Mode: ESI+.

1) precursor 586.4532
569.4265 999 C29H61O10+ (NH3 lost)
586.4504 716 C29H64NO10+ (precursor)
570.4242 337
415.2533 298 C18H39O10+
287.2544 143
573.3970 142
571.4227 95
371.2317 81
133.0840 78
447.2561 56
-> Likely formula C29H60O10 ([M+NH4]+, ion C29H64NO10+). Class: Organooxygen compounds. Confidence 0.81. It comes off at 1509 s.
Chance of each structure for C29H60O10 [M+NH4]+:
CCCCCCCCCCCOCCOCCOCCOCCOCCOCCOCCOCCOCCO (0.49)
other (0.51)

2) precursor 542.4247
525.3984 999 C27H57O9+ (NH3 lost)
371.2264 309 C16H35O9+
542.4282 293 C27H60NO9+ (precursor)
526.3997 261
287.2559 211 C17H35O3+
133.0849 165 C6H13O3+
327.2031 100
403.2372 82
372.2260 75
527.4042 73
-> Likely formula C27H56O9 ([M+NH4]+, ion C27H60NO9+). Confidence 0.72. It comes off at 1516 s.
Chance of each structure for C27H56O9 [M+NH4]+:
CCCCCCCCCCCOCCOCCOCCOCCOCCOCCOCCOCCO (0.49)
other (0.51)

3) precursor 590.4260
573.4005 999 C31H57O9+ (NH3 lost)
590.4213 835 C31H60NO9+ (precursor)
447.2582 402 C22H39O9+
574.3950 373 C30H56NO9+ (CH4 lost)
291.2323 249 C19H31O2+
335.2575 169
575.4121 115
588.2608 107
133.0826 89
317.2491 81
-> Ion formula probably C31H60NO9+. Confidence 0.57. It comes off at 1519 s.

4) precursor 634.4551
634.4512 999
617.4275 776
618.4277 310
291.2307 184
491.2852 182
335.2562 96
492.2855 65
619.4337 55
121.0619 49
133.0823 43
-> Ion formula probably C33H64NO10+. This spectrum alone may not be enough to confirm it. It comes off at 1521 s.

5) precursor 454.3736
437.3453 999 C23H49O7+ (NH3 lost)
283.1729 442 C12H27O7+
438.3392 166 C22H48NO7+ (CH4 lost)
133.0858 125 C6H13O3+
287.2561 92
454.3749 73 C23H52NO7+ (precursor)
284.1829 70
393.3250 61
349.2968 54
439.3526 54
-> Likely formula C23H48O7 ([M+NH4]+, ion C23H52NO7+). This scan alone may not settle the call. Confidence 0.76. It comes off at 1528 s.
Chance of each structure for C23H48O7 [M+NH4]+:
CCCCCCCCCCCOCCOCCOCCOCCOCCOCCO (0.36)
other (0.64)

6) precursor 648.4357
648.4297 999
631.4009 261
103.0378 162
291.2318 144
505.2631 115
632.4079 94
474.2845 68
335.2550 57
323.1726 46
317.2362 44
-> Mass differences fit NH3 to 631.4009. Small ions: 103.0378 C4H7O3+. It comes off at 1529 s.

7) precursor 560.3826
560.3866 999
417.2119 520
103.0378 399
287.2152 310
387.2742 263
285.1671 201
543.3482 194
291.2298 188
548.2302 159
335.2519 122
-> Small ions: 103.0378 C4H7O3+. It comes off at 1537 s.

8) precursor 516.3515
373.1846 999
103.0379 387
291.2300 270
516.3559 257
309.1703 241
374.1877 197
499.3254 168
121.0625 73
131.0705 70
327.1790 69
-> Small ions: 131.0705 C6H11O3+, 103.0379 C4H7O3+. It comes off at 1541 s.

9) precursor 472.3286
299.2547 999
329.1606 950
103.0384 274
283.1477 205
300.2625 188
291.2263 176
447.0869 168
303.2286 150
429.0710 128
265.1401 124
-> Ion formula probably C25H46NO7+. It comes off at 1543 s.

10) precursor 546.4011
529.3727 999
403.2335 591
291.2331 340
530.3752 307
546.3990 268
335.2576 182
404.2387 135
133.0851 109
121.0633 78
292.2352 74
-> Ion formula probably C29H56NO8+. This spectrum alone may not be enough to confirm it. It comes off at 1544 s.

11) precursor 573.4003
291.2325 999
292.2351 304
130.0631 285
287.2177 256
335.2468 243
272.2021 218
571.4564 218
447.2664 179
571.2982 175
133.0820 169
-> Unknown. It comes off at 1544 s.

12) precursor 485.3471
299.2571 999 C18H35O3+
363.2070 225
291.2326 163
483.3109 101
105.0653 99
316.1133 97
292.2329 94
315.1780 84 C16H27O6+
320.1945 84
121.0600 83
-> Ion formula probably C27H49O7+. This ion alone may not settle the call. Confidence 0.57. It comes off at 1550 s.

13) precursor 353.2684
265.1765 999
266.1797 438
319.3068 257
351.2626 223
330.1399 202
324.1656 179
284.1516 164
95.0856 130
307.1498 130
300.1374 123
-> Small ions: 95.0856 C7H11+. It comes off at 1566 s.

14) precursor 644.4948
459.2793 999 C20H43O11+
644.4884 637 C32H70NO11+ (precursor)
460.2860 265
631.4420 105
461.2796 73
627.4753 65
371.2268 59 C16H35O9+
415.2488 52
309.1982 45
473.1758 42
-> Likely formula C32H66O11 ([M+NH4]+, ion C32H70NO11+). Class: Organooxygen compounds. This scan alone may not settle the call. Confidence 0.82. It comes off at 1583 s.
Chance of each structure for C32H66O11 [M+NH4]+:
CC(C)CC(C)CC(CC(C)C)OCCOCCOCCOCCOCCOCCOCCOCCOCCOCCO (0.07)
CCCCCCCCCCC(C)OCCOCCOCCOCCOCCOCCOCCOCCOCCOCCO (in silico) (0.04)
CCCCCCCCCCCCOCCOCCOCCOCCOCCOCCOCCOCCOCCOCCO (0.04)
other (0.85)

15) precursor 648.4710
648.4672 999 C34H66NO10+ (precursor)
631.4404 468 C34H63O10+ (NH3 lost)
632.4431 176
475.2042 121
291.2304 86 C19H31O2+
435.1697 73
491.2829 61 C24H43O10+
613.4233 55
477.2232 52
476.2095 46
-> Likely formula C34H62O10 ([M+NH4]+, ion C34H66NO10+). This scan alone may not settle the call. Confidence 0.75. It comes off at 1595 s.
Chance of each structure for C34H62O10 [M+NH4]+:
CCCCCCCCCCc1ccc(OCCOCCOCCOCCOCCOCCOCCOCCOCCO)cc1 (in silico) (0.13)
CCC(C)(C)c1ccc(OCCOCCOCCOCCOCCOCCOCCOCCOCCO)c(C(C)(C)CC)c1 (0.06)
other (0.81)

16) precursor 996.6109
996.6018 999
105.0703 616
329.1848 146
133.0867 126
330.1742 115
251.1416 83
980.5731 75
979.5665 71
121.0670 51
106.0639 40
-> Small ions: 106.0639 C7H8N+, 105.0703 C8H9+. It comes off at 1598 s.

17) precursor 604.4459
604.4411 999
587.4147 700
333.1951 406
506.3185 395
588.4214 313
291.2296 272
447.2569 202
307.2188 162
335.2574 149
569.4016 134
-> Ion formula probably C32H62NO9+. This scan alone may not settle the call. It comes off at 1602 s.

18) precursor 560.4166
543.3876 999 C30H55O8+ (NH3 lost)
403.2300 518 C20H35O8+
544.3892 441
404.2324 271
305.2532 255
98.0907 227
349.2719 217
545.3870 119
291.2244 118
105.0727 115
-> Ion formula probably C30H58NO8+. This scan alone may not settle the call. Confidence 0.79. It comes off at 1602 s.

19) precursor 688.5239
688.5185 999 C34H74NO12+ (precursor)
671.4912 435 C34H71O12+ (NH3 lost)
672.4951 135
301.2749 102 C21H35N+•
675.4692 50
503.3089 49
330.1504 37
673.4974 36
309.2060 19 C18H29O4+
495.3920 18
-> Ion formula probably C34H74NO12+. Confidence 0.80. It comes off at 1605 s.

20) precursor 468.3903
283.1750 999 C12H27O7+
466.4402 218
284.1844 66
299.2528 51
177.1090 46
133.0841 45
295.0878 39
452.3776 36
265.1500 34
296.1589 30
-> Ion formula probably C24H54NO7+. Confidence 0.58. It comes off at 1608 s.
Chance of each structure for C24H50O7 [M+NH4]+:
Hexaethylene glycol monododecyl ether, CCCCCCCCCCCCOCCOCCOCCOCCOCCOCCO (0.31)
CC(C)CC(C)CC(OCCOCCOCCOCCOCCOCCO)C(C)(C)C (0.04)
CCCCCCCC(CCCC)OCCOCCOCCOCCOCCOCCO (0.04)
CC(C)CC(C)CC(CC(C)C)OCCOCCOCCOCCOCCOCCO (0.03)
other (0.58)

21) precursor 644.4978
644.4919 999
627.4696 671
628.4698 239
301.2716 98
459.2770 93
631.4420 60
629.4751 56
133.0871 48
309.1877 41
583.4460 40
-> Likely formula C32H66O11 ([M+NH4]+, ion C32H70NO11+). It comes off at 1611 s.

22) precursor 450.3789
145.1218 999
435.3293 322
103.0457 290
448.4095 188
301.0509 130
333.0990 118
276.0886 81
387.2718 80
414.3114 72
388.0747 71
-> Ion formula probably C24H52NO6+. This scan alone may not settle the call. It comes off at 1613 s.

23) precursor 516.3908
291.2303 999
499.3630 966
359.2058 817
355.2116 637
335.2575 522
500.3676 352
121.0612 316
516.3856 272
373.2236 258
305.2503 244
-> Likely formula C28H50O7 ([M+NH4]+, ion C28H54NO7+). It comes off at 1620 s.

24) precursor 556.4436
539.4150 999 C28H59O9+ (NH3 lost)
556.4407 370 C28H62NO9+ (precursor)
371.2252 360 C16H35O9+
540.4184 300
301.2700 226
133.0848 122 C6H13O3+
451.3576 95
495.3802 81
372.2300 78
541.4191 68
-> Tentatively Octaethylene glycol monododecyl ether, CCCCCCCCCCCCOCCOCCOCCOCCOCCOCCOCCOCCO or a related isomer (C28H58O9, [M+NH4]+). Confidence 0.69. It comes off at 1625 s.
Chance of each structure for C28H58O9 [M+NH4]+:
Octaethylene glycol monododecyl ether, CCCCCCCCCCCCOCCOCCOCCOCCOCCOCCOCCOCCO (0.69)
other (0.31)

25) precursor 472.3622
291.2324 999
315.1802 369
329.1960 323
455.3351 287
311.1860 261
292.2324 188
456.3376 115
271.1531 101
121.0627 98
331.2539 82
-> Likely formula C26H46O6 ([M+NH4]+, ion C26H50NO6+). Some main peaks are unassigned, so the spectrum may be mixed. It comes off at 1626 s.

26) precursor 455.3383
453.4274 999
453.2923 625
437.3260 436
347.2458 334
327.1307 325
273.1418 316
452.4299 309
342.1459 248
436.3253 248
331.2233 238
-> Ion formula probably C26H47O6+. This ion alone may not settle the call. It comes off at 1626 s.

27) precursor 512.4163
495.3883 999 C26H55O8+ (NH3 lost)
327.2035 466
496.3939 226
301.2706 212
133.0844 159 C6H13O3+
512.4117 140 C26H58NO8+ (precursor)
497.3899 68
451.3589 62 C24H51O7+ (C2H7NO lost)
283.1781 61
407.3371 58
-> Tentatively Dodecylheptaglycol, CCCCCCCCCCCCOCCOCCOCCOCCOCCOCCOCCO or a related isomer (C26H54O8, [M+NH4]+). Class: Organooxygen compounds. Confidence 0.59. It comes off at 1631 s.
Chance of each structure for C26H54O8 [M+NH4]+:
Dodecylheptaglycol, CCCCCCCCCCCCOCCOCCOCCOCCOCCOCCOCCO (0.59)
other (0.41)

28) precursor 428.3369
285.1683 999 C15H25O5+
291.2310 956
271.1526 734 C14H23O5+
121.0640 424 C8H9O+
426.4064 417
335.2585 394 C21H35O3+ (C3H11NO2 lost)
411.3101 223 C24H43O5+ (NH3 lost)
103.0561 195
105.0709 194
286.1669 162
-> Likely formula C24H42O5 ([M+NH4]+, ion C24H46NO5+). Confidence 0.79. It comes off at 1632 s.

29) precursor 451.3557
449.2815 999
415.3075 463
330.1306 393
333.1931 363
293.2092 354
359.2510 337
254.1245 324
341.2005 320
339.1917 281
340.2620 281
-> Ion formula probably C26H47N2O4+. It comes off at 1638 s.

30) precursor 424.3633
407.3345 999 C22H47O6+ (NH3 lost)
408.3375 221
133.0823 139
363.3102 116 C20H43O5+ (C2H7NO lost)
301.2711 86
422.3777 48
409.3336 47
373.2639 42
364.3202 34
89.0571 31
-> Tentatively Laureth-5, CCCCCCCCCCCCOCCOCCOCCOCCOCCO or a related isomer (C22H46O6, [M+NH4]+). Class: Organooxygen compounds. Confidence 0.64. It comes off at 1641 s.
Chance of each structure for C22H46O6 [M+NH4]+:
Laureth-5, CCCCCCCCCCCCOCCOCCOCCOCCOCCO (0.64)
CC(C)CCCCCCCCCOCCOCCOCCOCCOCCO (0.04)
CCCCCC(C)CCCCCOCCOCCOCCOCCOCCO (0.03)
CCCCCCC(C)CCCCOCCOCCOCCOCCOCCO (0.03)
other (0.26)

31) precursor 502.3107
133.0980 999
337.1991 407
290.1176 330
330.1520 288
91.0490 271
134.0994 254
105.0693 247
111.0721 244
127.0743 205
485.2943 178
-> Small ions: 105.0693 C8H9+. It comes off at 1645 s.

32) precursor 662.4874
645.4550 999 C35H65O10+ (NH3 lost)
569.4047 915 C32H57O8+ (C3H11NO2 lost)
646.4543 591
291.2351 574
335.2598 572 C24H33N+•
443.2670 412
570.4128 327 C32H58O8+•
521.4515 232 C33H61O4+
299.1829 221 C16H27O5+
317.2504 202
-> Ion formula probably C35H68NO10+. Confidence 0.82. It comes off at 1658 s.

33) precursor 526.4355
509.4031 999 C27H57O8+ (NH3 lost)
327.2008 581 C14H31O8+
524.2596 430
526.4365 308
510.4058 260
273.2404 171 C16H33O3+
375.3064 158
328.2036 148
133.0841 138
335.2607 136
-> Likely formula C27H56O8 ([M+NH4]+, ion C27H60NO8+). This scan alone may not settle the call. Confidence 0.73. It comes off at 1659 s.
Chance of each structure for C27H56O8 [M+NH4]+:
CCCCCCCCCCCCCOCCOCCOCCOCCOCCOCCOCCO (0.17)
CC(C)CCCCCCCCCCOCCOCCOCCOCCOCCOCCOCCO (0.06)
other (0.77)

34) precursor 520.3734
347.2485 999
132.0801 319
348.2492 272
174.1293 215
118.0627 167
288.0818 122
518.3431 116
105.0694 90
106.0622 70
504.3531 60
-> Small ions: 132.0801 C9H10N+, 105.0694 C8H9+. It comes off at 1660 s.

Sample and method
Species: Bacteria (unidentified marine isolate)
Acquired on: micrOTOF-Q II
Preparation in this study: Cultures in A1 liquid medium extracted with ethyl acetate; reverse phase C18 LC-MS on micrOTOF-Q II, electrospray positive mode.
Sample metadata: extract: ethyl acetate; setting: cnidarian-associated; material: bacterial culture extract; method: C18 reverse phase, ESI positive, micrOTOF-Q II; medium: A1 liquid medium; insecticidal activity class: C
Data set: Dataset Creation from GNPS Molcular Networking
